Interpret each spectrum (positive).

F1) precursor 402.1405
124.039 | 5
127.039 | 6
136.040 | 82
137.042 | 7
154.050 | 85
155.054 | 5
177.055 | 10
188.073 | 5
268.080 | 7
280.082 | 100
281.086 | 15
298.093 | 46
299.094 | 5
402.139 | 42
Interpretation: Fragments: 280.082 C13H14NO6+, 154.050 C7H8NO3+. C17H24NO10+; most likely C17H23NO10 as [M+H]+. No structure assigned. Confidence 0.79. RT = 76 s.
Structure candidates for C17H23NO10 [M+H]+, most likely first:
  CC(C)(OC1OC(COC(=O)c2cc(N)ccc2O)C(O)C(O)C1O)C(=O)O (in silico) 0.16
  CC(CC(=O)O)OC1OC(COC(=O)c2cc(N)ccc2O)C(O)C(O)C1O (in silico) 0.03
  something else 0.81

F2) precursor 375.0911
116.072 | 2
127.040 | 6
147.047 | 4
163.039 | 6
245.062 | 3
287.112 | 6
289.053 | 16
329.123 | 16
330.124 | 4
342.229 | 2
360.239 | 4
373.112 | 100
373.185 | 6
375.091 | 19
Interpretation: Best ion formula, uncertain: C13H20NaO11+. A better scan would help confirm this. Some main peaks are unassigned, so the spectrum may be mixed. RT = 77 s

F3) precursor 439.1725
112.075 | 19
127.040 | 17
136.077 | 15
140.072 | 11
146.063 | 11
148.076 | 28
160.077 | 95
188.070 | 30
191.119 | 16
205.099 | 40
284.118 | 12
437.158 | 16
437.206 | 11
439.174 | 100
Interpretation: C20H27N2O9+; most likely C20H26N2O9 as [M+H]+. No structure assigned. A better scan would help confirm this. Confidence 0.79. RT = 77 s

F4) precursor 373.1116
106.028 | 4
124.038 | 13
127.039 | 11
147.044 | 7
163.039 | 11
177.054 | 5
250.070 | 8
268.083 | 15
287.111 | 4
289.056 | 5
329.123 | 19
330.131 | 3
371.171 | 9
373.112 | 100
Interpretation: Neutral losses: CO2 to 329.123, C3H2O3 to 287.111. Best ion formula, uncertain: C14H22NaO10+. A better scan would help confirm this. RT = 78 s

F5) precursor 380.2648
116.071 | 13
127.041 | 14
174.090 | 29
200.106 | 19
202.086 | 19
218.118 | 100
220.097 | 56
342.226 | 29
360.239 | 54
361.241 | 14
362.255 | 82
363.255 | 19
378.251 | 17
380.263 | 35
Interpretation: Neutral losses: H2O to 362.255. Small ions: 116.071 C5H10NO2+. RT = 79 s

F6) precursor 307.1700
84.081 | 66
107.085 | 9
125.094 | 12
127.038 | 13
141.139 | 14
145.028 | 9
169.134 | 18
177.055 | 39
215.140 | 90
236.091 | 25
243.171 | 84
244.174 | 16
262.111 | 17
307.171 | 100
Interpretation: Neutral losses: C2H7N to 262.111. Small ions: 169.134 C9H17N2O+, 141.139 C8H17N2+, 84.081 C5H10N+. Often a marker: 84.081 (lysine or pipecolate immonium); isomers are possible. RT = 80 s

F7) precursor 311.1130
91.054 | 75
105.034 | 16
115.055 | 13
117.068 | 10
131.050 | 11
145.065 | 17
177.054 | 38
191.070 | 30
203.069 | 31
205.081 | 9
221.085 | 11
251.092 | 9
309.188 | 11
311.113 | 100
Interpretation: Neutral losses: C2H4O2 to 251.092, C6H12O6 to 131.050. Main product ions: 191.070 C11H11O3+, 177.054 C10H9O3+, 145.065 C10H9O+, 91.054 C7H7+. Best ion formula, uncertain: C15H19O7+. Confidence 0.75. RT = 81 s.
Structure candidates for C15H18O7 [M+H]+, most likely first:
  COCC12C3C4OC1(CC(C)=O)C2(C(=O)OC)C43C(=O)OC 0.29
  something else 0.71

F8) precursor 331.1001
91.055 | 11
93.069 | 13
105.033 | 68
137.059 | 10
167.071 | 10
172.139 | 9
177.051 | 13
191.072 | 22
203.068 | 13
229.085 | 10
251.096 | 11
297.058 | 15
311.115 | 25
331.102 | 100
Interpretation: Small ions: 93.069 C7H9+, 91.055 C7H7+. Often a marker: 91.055 (benzyl or tropylium); isomers are possible. RT = 81 s

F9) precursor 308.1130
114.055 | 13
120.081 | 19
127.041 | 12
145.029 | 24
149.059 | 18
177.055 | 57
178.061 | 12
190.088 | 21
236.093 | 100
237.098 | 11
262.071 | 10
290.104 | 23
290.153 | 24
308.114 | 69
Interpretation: Neutral losses: H2O to 290.104. Assigned ions: 236.093 C12H14NO4+, 177.055 C10H9O3+. Best ion formula, uncertain: C15H18NO6+. Confidence 0.51. RT = 83 s

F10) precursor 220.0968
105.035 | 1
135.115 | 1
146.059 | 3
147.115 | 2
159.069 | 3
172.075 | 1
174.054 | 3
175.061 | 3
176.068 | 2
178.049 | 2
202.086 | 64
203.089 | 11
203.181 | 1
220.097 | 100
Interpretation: Neutral losses: H2O to 202.086. Composition C12H14NO3+; not identified further. A better scan would help confirm this. Confidence 0.95. RT = 83 s

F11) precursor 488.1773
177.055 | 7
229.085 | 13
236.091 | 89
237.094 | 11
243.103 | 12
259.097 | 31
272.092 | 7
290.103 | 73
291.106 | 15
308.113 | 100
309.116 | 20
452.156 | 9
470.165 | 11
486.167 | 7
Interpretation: Neutral losses: H2O to 470.165, C6H12O6 to 308.113. Fragment formulas: 470.165 C21H28NO11+, 308.113 C15H18NO6+, 290.103 C15H16NO5+, 259.097 C15H15O4+, 236.091 C12H14NO4+, 229.085 C14H13O3+. C21H30NO12+; most likely C21H29NO12 as [M+H]+. No structure assigned. Confidence 0.90. RT = 83 s

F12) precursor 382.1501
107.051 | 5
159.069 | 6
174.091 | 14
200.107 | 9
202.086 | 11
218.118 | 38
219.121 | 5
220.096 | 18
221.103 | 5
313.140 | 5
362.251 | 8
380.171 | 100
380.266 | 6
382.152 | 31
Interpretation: Neutral losses: C6H10O5 to 220.096, C6H12O6 to 202.086. RT = 84 s

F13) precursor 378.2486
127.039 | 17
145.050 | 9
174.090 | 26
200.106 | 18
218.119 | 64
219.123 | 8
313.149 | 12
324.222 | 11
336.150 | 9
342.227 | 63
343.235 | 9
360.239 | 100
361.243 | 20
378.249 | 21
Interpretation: Neutral losses: H2O to 360.239, 2 H2O to 342.227. [M+H]+ of C18H35NO7; a weak lead is O=C(CCCO)CCCCC(O)CCCC(O)C1NC(CO)C(O)C1O or something close to it. Likely class: Pyrrolidines. Confidence 0.50. RT = 84 s

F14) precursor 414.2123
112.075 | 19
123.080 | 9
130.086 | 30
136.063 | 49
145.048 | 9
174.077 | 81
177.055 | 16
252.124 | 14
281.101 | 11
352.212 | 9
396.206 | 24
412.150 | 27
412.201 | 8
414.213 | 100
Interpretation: Small ions: 130.086 C6H12NO2+. RT = 84 s

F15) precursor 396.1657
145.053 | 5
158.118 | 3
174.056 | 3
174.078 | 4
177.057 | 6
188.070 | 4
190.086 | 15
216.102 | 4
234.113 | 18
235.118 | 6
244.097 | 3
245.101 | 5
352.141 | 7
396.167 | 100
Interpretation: Neutral losses: C6H10O5 to 234.113, C6H12O6 to 216.102. Assigned ions: 245.101 C11H17O6+, 234.113 C13H16NO3+, 190.086 C11H12NO2+. Best ion formula, uncertain: C19H26NO8+. Confidence 0.60. RT = 85 s

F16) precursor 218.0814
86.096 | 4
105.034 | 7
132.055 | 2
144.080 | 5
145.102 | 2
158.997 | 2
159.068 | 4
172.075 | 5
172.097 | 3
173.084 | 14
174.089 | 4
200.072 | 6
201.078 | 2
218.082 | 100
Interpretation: Neutral losses: CH2O2 to 172.075, C2H2O3 to 144.080. Fragments: 144.080 C10H10N+, 105.034 C7H5O+. [M+H]+ of C12H11NO3; best candidate, uncertain: 2-(1-methyl-4-oxoquinolin-2-yl)acetic acid, Cn1c(CC(=O)O)cc(=O)c2ccccc21. Confidence 0.50. RT = 86 s.
Structure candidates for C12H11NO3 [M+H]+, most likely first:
  2-(1-methyl-4-oxoquinolin-2-yl)acetic acid, Cn1c(CC(=O)O)cc(=O)c2ccccc21 0.50
  2-(1-methyl-2-oxoquinolin-4-yl)acetic acid, Cn1c(=O)cc(CC(=O)O)c2ccccc21 0.06
  something else 0.44

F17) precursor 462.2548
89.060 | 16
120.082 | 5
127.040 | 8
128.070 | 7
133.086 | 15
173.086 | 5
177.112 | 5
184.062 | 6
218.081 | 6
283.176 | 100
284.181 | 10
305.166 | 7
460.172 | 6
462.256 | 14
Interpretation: Fragments: 283.176 C12H27O7+, 89.060 C4H9O2+. Best ion formula, uncertain: C18H40NO12+. Confidence 0.58. RT = 86 s

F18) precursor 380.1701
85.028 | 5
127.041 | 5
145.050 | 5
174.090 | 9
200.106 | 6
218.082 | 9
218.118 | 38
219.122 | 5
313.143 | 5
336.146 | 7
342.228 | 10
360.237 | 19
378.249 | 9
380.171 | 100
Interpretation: Neutral losses: C6H10O5 to 218.118, C6H12O6 to 200.106. Peaks explained: 218.118 C13H16NO2+, 218.082 C12H12NO3+, 200.106 C13H14NO+, 174.090 C11H12NO+. C19H26NO7+; most likely C19H25NO7 as [M+H]+. No structure assigned. Confidence 0.75. RT = 86 s

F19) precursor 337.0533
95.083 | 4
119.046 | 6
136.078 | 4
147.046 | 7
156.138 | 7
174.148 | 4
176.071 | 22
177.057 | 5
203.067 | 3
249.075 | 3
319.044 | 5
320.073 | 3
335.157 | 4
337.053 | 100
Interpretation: Unassigned. RT = 88 s

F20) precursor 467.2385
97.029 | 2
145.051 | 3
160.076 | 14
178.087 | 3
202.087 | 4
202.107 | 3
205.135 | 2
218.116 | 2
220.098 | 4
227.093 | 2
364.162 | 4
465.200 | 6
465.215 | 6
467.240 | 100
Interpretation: Small ions: 145.051 C7H5N4+, 97.029 C5H5O2+. RT = 92 s

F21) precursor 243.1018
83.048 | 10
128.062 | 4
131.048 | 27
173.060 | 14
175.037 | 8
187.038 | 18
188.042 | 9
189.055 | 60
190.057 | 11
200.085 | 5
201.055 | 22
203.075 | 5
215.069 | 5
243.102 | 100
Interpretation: Neutral losses: C3H6 to 201.055. C15H15O3+; most likely C15H16O4 as [M+H-H2O]+. No structure assigned. Likely class: Coumarins and derivatives. A better scan would help confirm this. Confidence 0.76. RT = 92 s.
Structure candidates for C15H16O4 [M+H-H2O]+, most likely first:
  Auraptenol, C=C(C)C(O)Cc1c(OC)ccc2ccc(=O)oc12 0.13
  Micromarin F, COc1ccc2ccc(=O)oc2c1CC=C(C)CO 0.03
  something else 0.84

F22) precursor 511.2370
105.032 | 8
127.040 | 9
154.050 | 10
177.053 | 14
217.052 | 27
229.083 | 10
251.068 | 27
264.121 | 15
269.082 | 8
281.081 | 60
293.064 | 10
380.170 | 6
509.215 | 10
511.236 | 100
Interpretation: Small ions: 127.040 C6H7O3+. RT = 93 s

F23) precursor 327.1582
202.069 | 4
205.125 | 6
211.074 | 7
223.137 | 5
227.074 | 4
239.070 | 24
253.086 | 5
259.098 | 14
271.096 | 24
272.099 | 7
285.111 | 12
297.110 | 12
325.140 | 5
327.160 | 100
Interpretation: Neutral losses: C3H6 to 285.111, C4H8 to 271.096. C20H23O4+; most likely C20H22O4 as [M+H]+. No structure assigned. A better scan would help confirm this. Confidence 0.75. RT = 96 s.
Structure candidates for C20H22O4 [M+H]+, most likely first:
  Dentatin, C=CC(C)(C)c1c2c(c(OC)c3ccc(=O)oc13)C=CC(C)(C)O2 0.30
  C=CC(C)(C)c1c(OC)c2c(c3ccc(=O)oc13)OC(C)(C)C=C2 0.05
  Dehydrodieugenol, C=CCc1cc(OC)c(O)c(-c2cc(CC=C)cc(OC)c2O)c1 0.05
  something else 0.60

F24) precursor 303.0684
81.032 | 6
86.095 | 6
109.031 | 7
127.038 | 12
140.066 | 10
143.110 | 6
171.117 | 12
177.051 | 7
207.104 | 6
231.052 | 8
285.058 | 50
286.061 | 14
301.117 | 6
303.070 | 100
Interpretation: Neutral losses: H2O to 285.058. RT = 96 s

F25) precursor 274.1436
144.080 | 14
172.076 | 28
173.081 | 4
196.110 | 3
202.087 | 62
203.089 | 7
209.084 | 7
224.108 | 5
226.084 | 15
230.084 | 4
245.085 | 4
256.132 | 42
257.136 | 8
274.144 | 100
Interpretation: Main product ions: 256.132 C16H18NO2+, 202.087 C12H12NO2+, 172.076 C11H10NO+. C16H20NO3+; most likely C16H19NO3 as [M+H]+. No structure assigned. Likely class: Quinolines and derivatives. Confidence 0.78. RT = 97 s.
Structure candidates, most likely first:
  Edulinine, COc1c(CC(O)C(C)(C)O)c(=O)n(C)c2ccccc12 as [M+H-H2O]+ 0.08
  Orijanone, COc1c(CC(=O)C(C)C)c(=O)n(C)c2ccccc12 as [M+H]+ 0.07
  COc1c2c(nc3c(C)cccc13)OC(C(C)(C)O)C2 as [M+H]+ (in silico) 0.04
  COc1c(CC2OC2(C)C)c(=O)n(C)c2ccccc12 as [M+H]+ 0.04
  something else 0.77

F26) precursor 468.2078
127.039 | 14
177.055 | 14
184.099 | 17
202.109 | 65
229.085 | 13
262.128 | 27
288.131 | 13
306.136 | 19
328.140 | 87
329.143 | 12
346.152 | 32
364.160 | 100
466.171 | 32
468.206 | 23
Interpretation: No annotation. RT = 99 s

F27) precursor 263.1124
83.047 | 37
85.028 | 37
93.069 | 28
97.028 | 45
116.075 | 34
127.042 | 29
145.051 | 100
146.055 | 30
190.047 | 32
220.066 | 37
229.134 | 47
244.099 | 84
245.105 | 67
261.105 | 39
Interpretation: Fragment formulas: 97.028 C5H5O2+, 93.069 C7H9+, 85.028 C4H5O2+. Best ion formula, uncertain: C11H19O7+. Some main peaks are unassigned, so the spectrum may be mixed. RT = 101 s

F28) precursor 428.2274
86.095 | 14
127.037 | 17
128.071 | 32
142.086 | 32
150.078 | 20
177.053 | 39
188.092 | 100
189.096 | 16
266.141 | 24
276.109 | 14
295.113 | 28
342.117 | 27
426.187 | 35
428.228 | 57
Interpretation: Small ions: 128.071 C6H10NO2+. RT = 101 s

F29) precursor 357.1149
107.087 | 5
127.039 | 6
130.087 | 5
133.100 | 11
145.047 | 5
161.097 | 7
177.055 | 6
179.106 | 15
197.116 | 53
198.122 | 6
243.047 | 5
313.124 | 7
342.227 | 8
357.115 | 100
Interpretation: Neutral losses: CO2 to 313.124. Best ion formula, uncertain: C14H22NaO9+. A better scan would help confirm this. RT = 102 s

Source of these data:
Source: Citrus sinensis
Mass spectrometer: maXis 4G
Preparation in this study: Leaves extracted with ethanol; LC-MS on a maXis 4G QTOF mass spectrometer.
Run details: method: maXis 4G LC-MS; extract: ethanol; material: leaf
Dataset: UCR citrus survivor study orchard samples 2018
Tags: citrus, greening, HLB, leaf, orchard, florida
